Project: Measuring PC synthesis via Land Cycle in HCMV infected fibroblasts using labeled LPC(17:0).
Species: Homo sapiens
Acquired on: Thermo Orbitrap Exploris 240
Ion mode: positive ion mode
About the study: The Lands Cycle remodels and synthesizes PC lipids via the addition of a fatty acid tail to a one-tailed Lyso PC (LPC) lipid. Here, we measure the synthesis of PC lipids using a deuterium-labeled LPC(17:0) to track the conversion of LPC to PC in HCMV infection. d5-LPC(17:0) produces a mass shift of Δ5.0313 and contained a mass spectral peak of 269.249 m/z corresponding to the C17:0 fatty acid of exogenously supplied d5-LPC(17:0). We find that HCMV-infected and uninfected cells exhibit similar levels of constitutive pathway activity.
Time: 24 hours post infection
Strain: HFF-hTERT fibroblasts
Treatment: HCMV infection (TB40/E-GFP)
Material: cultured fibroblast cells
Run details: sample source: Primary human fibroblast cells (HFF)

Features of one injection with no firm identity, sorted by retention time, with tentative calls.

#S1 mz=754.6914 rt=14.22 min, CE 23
{102.128;1000, 202.089;634, 509.457;474 [C32H61O4+], 537.488;448 [C34H65O4+], 190.047;373, 523.436;356, 118.063;348, 560.200;345, 149.006;342, 193.127;305}
ID: Ion formula probably C46H92NO6+. Class: Glycerolipids.

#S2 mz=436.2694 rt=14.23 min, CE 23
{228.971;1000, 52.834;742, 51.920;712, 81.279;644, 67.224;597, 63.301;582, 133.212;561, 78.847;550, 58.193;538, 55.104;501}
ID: Ion formula probably C24H38NO6+. A better scan would help confirm this. Some main peaks are unassigned, so the spectrum may be mixed.

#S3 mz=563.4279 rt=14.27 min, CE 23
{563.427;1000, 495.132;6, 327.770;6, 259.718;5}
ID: Ion formula probably C32H60NaO6+. A better scan would help confirm this.

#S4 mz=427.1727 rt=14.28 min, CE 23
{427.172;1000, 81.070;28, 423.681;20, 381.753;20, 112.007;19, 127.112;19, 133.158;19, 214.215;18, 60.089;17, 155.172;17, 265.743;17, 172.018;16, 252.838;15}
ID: Ion formula probably C22H28NaO7+. Another ion of the same compound would help confirm this.

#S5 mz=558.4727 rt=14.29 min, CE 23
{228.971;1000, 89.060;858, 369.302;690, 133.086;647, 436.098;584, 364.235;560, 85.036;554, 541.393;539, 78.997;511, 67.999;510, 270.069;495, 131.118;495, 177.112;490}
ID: Composition C32H64NO6+; not identified further. A better scan would help confirm this. Some main peaks are unassigned, so the spectrum may be mixed.

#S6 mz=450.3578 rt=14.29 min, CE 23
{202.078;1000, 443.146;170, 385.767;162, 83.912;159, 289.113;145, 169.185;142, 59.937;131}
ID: Ion formula probably C27H48NO4+.

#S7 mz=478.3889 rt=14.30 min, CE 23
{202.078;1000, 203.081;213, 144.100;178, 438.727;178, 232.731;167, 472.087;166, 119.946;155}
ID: Ion formula probably C29H52NO4+. A better scan would help confirm this. The spectrum may be mixed.

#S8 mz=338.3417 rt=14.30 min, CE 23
{338.342;1000 [C22H44NO+ (precursor)], 321.315;89 [C22H41O+ loss of NH3], 202.078;69, 303.304;50 [C22H39+ loss of H2O + NH3], 228.967;30, 97.101;23 [C7H13+], 83.086;13 [C6H11+], 128.107;13 [C7H14NO+], 156.138;13 [C9H18NO+], 135.117;12 [C10H15+], 111.117;12 [C8H15+], 265.251;10, 57.070;10 [C4H9+]}
ID: Tentatively the lipid FA 22:1 amide (C22H43NO, [M+H]+).

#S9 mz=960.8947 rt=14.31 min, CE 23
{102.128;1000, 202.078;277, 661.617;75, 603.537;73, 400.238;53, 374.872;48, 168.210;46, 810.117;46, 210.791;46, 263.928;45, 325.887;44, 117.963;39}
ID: Ion formula probably C61H118NO6+.

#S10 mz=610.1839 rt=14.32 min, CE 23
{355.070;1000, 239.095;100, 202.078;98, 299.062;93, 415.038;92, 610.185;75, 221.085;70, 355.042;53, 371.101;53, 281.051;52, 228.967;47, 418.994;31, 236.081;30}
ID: Likely siloxane background ion.

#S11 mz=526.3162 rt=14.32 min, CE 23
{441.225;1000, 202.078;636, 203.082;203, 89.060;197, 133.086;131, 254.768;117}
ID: No confident formula. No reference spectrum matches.

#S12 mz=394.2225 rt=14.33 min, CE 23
{202.078;1000 [C16H10+•], 228.970;242, 202.067;186, 142.846;144, 228.958;135, 52.997;105}
ID: Ion formula probably C21H32NO6+. A better scan would help confirm this.
Ranked candidates for C21H28O6 [M+NH4]+: Bisphenol A bis(2,3-dihydroxypropyl) ether, CC(C)(c1ccc(OCC(O)CO)cc1)c1ccc(OCC(O)CO)cc1, p=10% | not listed, p=90%

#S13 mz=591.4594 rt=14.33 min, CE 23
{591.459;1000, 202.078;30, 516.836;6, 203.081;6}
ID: Ion formula probably C34H64NaO6+. A better scan would help confirm this.

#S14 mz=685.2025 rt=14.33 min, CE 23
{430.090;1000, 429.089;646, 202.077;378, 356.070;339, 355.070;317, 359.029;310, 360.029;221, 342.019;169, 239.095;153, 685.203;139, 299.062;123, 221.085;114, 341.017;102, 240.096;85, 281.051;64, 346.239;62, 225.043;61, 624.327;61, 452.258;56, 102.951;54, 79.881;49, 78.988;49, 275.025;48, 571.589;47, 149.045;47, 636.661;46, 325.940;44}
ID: Likely siloxane background ion.

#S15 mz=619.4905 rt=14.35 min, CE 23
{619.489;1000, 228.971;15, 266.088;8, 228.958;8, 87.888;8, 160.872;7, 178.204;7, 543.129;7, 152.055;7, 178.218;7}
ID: Composition C36H68NaO6+; not identified further. Another ion of the same compound would help confirm this.

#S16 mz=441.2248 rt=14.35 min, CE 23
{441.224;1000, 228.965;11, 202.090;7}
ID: Ion formula probably C24H34NaO6+. Another ion of the same compound would help confirm this.

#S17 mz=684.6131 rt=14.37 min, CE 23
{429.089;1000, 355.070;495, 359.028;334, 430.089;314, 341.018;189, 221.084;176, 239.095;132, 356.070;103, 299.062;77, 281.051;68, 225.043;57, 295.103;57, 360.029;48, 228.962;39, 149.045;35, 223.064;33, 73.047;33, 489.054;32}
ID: Likely siloxane background ion. The spectrum may be mixed.

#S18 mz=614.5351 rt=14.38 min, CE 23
{425.363;1000 [C26H49O4+], 228.963;420, 453.394;397 [C28H53O4+], 397.332;335 [C24H45O4+], 89.060;241, 157.176;202, 415.252;199, 238.755;198, 224.740;196, 102.962;194, 129.054;189 [C6H9O3+], 557.378;183}
ID: Ion formula probably C36H72NO6+.

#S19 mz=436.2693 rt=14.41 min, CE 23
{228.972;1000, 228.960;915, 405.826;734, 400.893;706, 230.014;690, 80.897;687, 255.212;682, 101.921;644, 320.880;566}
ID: Ion formula probably C24H38NO6+. A better scan would help confirm this. Some main peaks are unassigned, so the spectrum may be mixed.
